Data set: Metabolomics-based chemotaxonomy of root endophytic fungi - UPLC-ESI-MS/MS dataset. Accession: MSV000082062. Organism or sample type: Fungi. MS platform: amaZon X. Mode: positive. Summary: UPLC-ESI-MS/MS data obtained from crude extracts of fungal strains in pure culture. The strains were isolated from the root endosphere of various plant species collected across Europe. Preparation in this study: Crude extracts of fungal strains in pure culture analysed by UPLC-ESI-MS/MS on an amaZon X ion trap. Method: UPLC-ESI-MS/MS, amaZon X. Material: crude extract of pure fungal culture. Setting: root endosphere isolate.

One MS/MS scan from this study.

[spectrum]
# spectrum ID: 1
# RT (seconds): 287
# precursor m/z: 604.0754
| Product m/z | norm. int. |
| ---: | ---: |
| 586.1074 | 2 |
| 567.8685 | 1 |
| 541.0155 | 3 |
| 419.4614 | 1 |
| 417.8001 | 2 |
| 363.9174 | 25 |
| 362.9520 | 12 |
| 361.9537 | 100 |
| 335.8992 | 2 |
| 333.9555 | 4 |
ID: Likely inorganic or metal-containing ion. Confidence 0.65.
